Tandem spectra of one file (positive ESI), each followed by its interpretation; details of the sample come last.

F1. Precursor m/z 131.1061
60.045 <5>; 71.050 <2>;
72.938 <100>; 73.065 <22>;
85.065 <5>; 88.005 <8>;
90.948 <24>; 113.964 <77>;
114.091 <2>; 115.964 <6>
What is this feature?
Ion C7H15O2+, likely [M+H]+ of C7H14O2; structure open. Much of the strong signal is not assigned to this ion. Eluted at 0.8 min.

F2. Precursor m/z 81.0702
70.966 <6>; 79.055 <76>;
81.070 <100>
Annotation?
Ion formula C6H9+; adduct and structure open. A better scan would help confirm this. Eluted at 0.9 min.

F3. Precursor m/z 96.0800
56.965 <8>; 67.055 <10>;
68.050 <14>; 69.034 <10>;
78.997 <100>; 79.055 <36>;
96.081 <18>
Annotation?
Ion C6H10N+, likely [M+H]+ of C6H9N; structure open. Eluted at 3.4 min.

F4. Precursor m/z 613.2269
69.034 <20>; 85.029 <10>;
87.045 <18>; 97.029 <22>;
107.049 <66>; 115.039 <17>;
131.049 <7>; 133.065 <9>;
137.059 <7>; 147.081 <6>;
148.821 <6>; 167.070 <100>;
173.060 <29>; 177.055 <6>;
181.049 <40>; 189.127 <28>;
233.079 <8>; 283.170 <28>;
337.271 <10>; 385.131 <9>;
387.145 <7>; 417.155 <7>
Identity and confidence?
Ion C32H37O12+, likely [M+H]+ of C32H36O12; structure open. (p = 0.83). Eluted at 8.1 min.
Annotated peaks: 69.034: C4H5O+ | 85.029: C4H5O2+ | 87.045: C4H7O2+ | 97.029: C5H5O2+ | 107.049: C7H7O+ | 115.039: C5H7O3+ | 131.049: C9H7O+ | 133.065: C9H9O+ | 137.059: C8H9O2+ | 147.081: C10H11O+ | 167.070: C9H11O3+ | 173.060: C11H9O2+ | 177.055: C10H9O3+ | 181.049: C9H9O4+ | 189.127: C13H17O+ | 233.079: C13H13O4+ | 283.170: C19H23O2+ | 387.145: C21H23O7+ | 417.155: C22H25O8+

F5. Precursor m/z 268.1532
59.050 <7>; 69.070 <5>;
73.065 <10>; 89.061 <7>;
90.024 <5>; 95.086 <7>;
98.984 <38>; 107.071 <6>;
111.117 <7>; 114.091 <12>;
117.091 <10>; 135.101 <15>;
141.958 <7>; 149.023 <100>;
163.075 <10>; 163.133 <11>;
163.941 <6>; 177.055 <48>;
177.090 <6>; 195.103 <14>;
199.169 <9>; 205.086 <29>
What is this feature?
Ion C14H22NO4+, likely [M+NH4]+ of C14H18O4; structure open. Much of the strong signal is not assigned to this ion. Eluted at 4.5 min.

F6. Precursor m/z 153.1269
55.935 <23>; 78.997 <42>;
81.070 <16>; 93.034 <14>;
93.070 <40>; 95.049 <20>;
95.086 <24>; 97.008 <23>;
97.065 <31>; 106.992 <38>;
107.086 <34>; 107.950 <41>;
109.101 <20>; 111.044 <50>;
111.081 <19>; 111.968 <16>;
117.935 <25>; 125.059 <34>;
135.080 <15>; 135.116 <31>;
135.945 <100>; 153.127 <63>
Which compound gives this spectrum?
Ion C10H17O+, likely [M+H]+ of C10H16O; structure open. Much of the strong signal is not assigned to this ion. Eluted at 4.3 min.

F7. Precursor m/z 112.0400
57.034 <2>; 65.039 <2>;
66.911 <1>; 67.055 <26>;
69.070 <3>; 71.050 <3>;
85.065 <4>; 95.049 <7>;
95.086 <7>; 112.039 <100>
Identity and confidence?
Low-mass fragments fit 65.039 C5H5+, 57.034 C3H5O+. No confident formula. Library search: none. Eluted at 2.1 min.

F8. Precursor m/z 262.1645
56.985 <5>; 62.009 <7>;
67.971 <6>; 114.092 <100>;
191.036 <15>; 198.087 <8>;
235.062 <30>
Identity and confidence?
Tentative composition C12H24NO5+. (p = 0.53). Eluted at 3.1 min.
Possible structures for C12H23NO5 [M+H]+ (probability): 0.13 CC(C)C(=O)NCCOCCOCCOCC=O | 0.87 something else
Annotated peaks: 114.092: C6H12NO+

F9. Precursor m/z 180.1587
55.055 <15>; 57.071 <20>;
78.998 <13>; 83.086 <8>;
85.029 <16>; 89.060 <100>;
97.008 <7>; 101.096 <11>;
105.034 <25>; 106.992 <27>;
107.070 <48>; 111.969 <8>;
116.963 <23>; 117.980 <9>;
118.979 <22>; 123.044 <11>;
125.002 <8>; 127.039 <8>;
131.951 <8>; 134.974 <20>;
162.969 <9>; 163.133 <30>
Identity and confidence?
Tentative composition C8H22NO3+. (p = 0.86). Eluted at 2.1 min.
Annotated peaks: 55.055: C4H7+ | 57.071: C4H9+ | 83.086: C6H11+ (C2H11NO3 lost) | 89.060: C4H9O2+ (C4H13NO lost) | 101.096: C6H13O+ (C2H9NO2 lost) | 107.070: C4H11O3+ (C4H11N lost) | 163.133: C8H19O3+ (NH3 lost)

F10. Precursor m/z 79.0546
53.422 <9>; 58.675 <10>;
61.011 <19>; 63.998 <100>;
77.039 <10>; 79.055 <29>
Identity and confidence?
Ion formula C6H7+; adduct and structure open. May be an in-source fragment. Eluted at 3.6 min.

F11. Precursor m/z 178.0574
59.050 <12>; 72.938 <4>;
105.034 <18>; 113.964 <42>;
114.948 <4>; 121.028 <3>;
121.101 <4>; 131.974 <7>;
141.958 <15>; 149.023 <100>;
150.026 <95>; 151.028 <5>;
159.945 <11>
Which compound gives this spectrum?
Neutral losses: C2H4 to 150.026. Low-mass fragments fit 59.050 C3H7O+. No confident formula. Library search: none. Eluted at 3.2 min.

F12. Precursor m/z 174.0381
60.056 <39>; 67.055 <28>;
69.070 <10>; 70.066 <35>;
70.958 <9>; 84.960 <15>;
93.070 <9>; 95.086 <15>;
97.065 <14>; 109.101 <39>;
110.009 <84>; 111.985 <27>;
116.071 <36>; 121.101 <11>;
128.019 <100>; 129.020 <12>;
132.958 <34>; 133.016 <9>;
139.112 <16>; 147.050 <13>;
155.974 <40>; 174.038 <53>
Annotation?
Tentative composition C5H5N5NaO+. Another ion of the same compound would help confirm this. Much of the strong signal is not assigned to this ion. Eluted at 1.4 min.

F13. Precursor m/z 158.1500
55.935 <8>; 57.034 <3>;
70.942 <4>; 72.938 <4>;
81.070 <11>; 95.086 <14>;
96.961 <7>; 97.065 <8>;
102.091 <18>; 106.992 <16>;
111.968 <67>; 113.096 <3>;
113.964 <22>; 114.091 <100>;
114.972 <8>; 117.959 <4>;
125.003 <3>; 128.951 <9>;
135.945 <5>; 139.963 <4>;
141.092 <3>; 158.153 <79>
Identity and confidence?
No confident formula. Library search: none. Eluted at 3.2 min.

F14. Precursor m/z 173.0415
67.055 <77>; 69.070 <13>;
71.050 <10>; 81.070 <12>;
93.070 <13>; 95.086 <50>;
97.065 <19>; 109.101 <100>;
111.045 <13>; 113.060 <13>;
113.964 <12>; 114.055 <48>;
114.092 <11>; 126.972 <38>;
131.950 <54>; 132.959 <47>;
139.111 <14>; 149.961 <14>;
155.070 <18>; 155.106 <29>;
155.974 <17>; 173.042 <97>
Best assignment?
Low-mass fragments fit 71.050 C4H7O+. No confident formula. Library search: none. Eluted at 1.5 min.

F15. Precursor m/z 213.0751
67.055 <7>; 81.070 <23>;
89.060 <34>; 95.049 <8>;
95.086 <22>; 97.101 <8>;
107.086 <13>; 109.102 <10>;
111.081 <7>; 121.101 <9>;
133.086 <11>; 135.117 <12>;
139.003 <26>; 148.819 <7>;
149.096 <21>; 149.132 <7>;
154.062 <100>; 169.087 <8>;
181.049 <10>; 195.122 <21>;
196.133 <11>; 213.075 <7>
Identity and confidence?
[M+H]+ of C10H12O5; a weak lead is Methyl syringate, COC(=O)c1cc(OC)c(O)c(OC)c1 or something close to it. Class: Benzene and substituted derivatives. (p = 0.51). Eluted at 8.1 min.
Possible structures for C10H12O5 [M+H]+ (probability): 0.40 Methyl syringate, COC(=O)c1cc(OC)c(O)c(OC)c1 | 0.15 3,4,5-Trimethoxybenzoic acid, COc1cc(C(=O)O)cc(OC)c1OC | 0.06 COC(=O)c1cc(O)c(OC)c(OC)c1 | 0.39 something else
Annotated peaks: 67.055: C5H7+ | 81.070: C6H9+ | 89.060: C4H9O2+ | 95.049: C6H7O+ | 95.086: C7H11+ | 97.101: C7H13+ | 107.086: C8H11+ | 111.081: C7H11O+ | 154.062: C8H10O3+• | 169.087: C9H13O3+ (CO2 lost) | 181.049: C9H9O4+ (CH4O lost) | 213.075: C10H13O5+ (precursor)

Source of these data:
The study covers: Bacteria, Fungi
Acquired on: Q Exactive Plus
Preparation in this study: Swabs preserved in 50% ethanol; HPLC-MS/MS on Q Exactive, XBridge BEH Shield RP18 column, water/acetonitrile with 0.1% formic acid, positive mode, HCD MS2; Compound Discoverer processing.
Material: building material coupon swab
Setting: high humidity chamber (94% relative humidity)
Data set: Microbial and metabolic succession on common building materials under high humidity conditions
